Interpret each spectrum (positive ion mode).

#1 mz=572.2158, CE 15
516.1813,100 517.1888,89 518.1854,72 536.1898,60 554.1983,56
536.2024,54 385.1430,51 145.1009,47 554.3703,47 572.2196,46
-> Losses from the precursor: 3 H2O to 518.1854. RT 7.6 min.

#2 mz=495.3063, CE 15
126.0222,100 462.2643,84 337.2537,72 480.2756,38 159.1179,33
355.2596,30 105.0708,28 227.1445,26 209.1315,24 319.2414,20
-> Ion formula probably C29H44NaO5+. This ion alone may not settle the call. Estimated probability 0.59. RT 7.7 min.
Annotated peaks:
  105.0708 = C8H9+
  159.1179 = C12H15+
  227.1445 = C16H19O+
  337.2537 = C24H33O+
  355.2596 = C22H36NaO2+

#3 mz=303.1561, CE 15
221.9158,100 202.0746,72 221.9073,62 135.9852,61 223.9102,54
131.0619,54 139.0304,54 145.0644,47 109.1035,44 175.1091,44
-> Unknown. RT 7.8 min.

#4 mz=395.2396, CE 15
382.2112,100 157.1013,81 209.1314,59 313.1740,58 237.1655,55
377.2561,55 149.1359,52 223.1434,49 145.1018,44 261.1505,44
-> No confident match or formula. RT 7.9 min.

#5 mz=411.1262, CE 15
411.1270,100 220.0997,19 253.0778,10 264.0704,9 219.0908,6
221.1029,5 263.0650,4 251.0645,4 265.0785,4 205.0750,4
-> Not annotated. RT 8.2 min.

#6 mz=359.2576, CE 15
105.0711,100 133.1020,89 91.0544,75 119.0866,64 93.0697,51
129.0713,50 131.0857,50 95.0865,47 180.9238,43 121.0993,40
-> Ion formula probably C23H35O3+. Some main peaks are unassigned, so the spectrum may be mixed. RT 8.2 min.

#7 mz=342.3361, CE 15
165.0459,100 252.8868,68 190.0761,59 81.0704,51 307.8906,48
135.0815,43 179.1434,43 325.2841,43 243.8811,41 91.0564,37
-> Unknown. RT 8.5 min.

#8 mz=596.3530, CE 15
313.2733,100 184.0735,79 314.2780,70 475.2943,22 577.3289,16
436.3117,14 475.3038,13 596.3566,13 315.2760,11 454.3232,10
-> Tentatively the lipid PE 23:1;O2 (C28H54NO10P, [M+H]+). This spectrum alone may not be enough to confirm it. Estimated probability 0.61. RT 9.0 min.
Annotated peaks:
  184.0735 = C5H15NO4P+
  313.2733 = C19H37O3+
  436.3117 = C26H45O3P+•
  454.3232 = C26H47O4P+•
  475.3038 = C21H48O9P+
  596.3566 = precursor

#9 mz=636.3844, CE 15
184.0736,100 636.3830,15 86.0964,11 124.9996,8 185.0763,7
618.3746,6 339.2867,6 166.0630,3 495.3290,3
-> Ion formula probably C31H59NO10P+. RT 9.1 min.
Annotated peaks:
  86.0964 = C5H12N+
  124.9996 = C2H6O4P+
  184.0736 = C5H15NO4P+
  618.3746 = C31H57NO9P+
  636.3830 = precursor

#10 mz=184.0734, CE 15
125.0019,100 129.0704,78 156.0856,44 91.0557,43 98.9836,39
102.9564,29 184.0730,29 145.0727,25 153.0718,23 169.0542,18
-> Ion formula probably C5H15NO4P+. This scan alone may not settle the call. Some main peaks are unassigned, so the spectrum may be mixed. RT 9.5 min.

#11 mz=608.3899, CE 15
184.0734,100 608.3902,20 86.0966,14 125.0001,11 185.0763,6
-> Tentatively the lipid PC 22:1;O (C30H58NO9P, [M+H]+). Estimated probability 0.79. RT 9.7 min.
Annotated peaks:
  86.0966 = C5H12N+
  125.0001 = C2H6O4P+
  184.0734 = C5H15NO4P+
  608.3902 = precursor

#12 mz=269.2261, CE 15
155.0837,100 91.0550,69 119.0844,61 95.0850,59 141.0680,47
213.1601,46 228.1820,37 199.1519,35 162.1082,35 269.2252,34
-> Ion formula probably C20H29+. Some main peaks are unassigned, so the spectrum may be mixed. RT 9.9 min.

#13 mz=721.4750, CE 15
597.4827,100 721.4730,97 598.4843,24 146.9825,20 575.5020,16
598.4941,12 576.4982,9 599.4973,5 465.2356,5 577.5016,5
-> Ranked ion formulas (unconfirmed): C39H71NaO8P+ (score 0.21, explains 82%). RT 10.3 min.

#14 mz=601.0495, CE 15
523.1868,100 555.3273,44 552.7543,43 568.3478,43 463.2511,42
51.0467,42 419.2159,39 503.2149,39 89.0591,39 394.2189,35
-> Ion formula probably C19H21O22+. Some main peaks are unassigned, so the spectrum may be mixed. The spectrum may be mixed. RT 10.4 min.

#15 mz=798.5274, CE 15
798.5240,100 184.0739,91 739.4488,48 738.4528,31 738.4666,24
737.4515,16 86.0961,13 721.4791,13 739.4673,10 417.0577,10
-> Ion formula probably C43H77NO10P+. Likely class: Glycerophospholipids. Estimated probability 0.71. RT 10.7 min.
Annotated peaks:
  86.0961 = C5H12N+
  184.0739 = C5H15NO4P+
  721.4791 = C41H70O8P+
  738.4528 = C40H67O10P+•
  798.5240 = precursor

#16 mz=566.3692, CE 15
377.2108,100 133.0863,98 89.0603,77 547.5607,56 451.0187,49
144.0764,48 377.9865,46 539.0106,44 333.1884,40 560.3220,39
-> Unknown. The spectrum may be mixed. RT 11.1 min.

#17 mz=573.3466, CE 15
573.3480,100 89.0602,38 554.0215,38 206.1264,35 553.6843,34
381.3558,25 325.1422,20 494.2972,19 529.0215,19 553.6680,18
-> No confident match or formula. The spectrum may be mixed. RT 11.1 min.

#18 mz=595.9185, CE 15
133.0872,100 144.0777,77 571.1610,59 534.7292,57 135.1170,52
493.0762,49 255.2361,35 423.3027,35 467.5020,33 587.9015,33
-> No annotation. The spectrum may be mixed. RT 11.3 min.

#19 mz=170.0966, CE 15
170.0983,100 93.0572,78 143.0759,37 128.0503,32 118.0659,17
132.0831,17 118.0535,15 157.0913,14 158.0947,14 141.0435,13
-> Losses from the precursor: C3H6 to 128.0503. RT 11.5 min.

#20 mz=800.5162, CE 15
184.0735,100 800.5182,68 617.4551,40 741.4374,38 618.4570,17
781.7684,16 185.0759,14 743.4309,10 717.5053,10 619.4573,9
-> Tentatively the lipid PC 38:8;O (C46H76NO9P, [M+H-H2O]+). This scan alone may not settle the call. Estimated probability 0.69. The spectrum may be mixed. RT 11.5 min.
Annotated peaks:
  184.0735 = C5H15NO4P+
  800.5182 = precursor

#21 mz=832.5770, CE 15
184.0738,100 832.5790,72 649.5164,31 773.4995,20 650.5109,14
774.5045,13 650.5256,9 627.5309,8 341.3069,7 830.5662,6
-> Ion formula probably C46H84NNaO8P+. Estimated probability 0.61. RT 12.2 min.
Annotated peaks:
  341.3069 = C21H41O3+
  774.5045 = C42H74NNaO8P+
  832.5790 = precursor

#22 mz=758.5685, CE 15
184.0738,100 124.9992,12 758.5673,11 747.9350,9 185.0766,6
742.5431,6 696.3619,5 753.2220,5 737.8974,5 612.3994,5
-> C42H81NO8P+; most likely C42H80NO8P as [M+H]+. No structure assigned. Estimated probability 0.94. The spectrum may be mixed. RT 12.3 min.
Annotated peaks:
  124.9992 = C2H6O4P+
  184.0738 = C5H15NO4P+
  742.5431 = C41H77NO8P+
  758.5673 = precursor

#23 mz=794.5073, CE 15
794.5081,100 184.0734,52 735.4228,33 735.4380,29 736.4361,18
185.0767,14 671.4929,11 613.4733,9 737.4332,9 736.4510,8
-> Probably PC 34:3, C42H78NO8P, as [M+K]+. This ion alone may not settle the call. Estimated probability 0.74. RT 12.8 min.
Annotated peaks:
  735.4380 = C39H69KO8P+
  736.4361 = C38H68KNO8P+
  794.5081 = precursor

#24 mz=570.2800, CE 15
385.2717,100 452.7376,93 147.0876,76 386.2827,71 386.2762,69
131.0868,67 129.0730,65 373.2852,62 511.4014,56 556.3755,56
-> Ion formula probably C28H45NO9P+. This spectrum alone may not be enough to confirm it. Some main peaks are unassigned, so the spectrum may be mixed. RT 13.6 min.

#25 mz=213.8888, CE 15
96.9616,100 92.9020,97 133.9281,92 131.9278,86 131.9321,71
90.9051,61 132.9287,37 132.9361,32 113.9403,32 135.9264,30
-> No confident match or formula. RT 13.8 min.

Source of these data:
MS platform: Waters SYNAPT G2-S
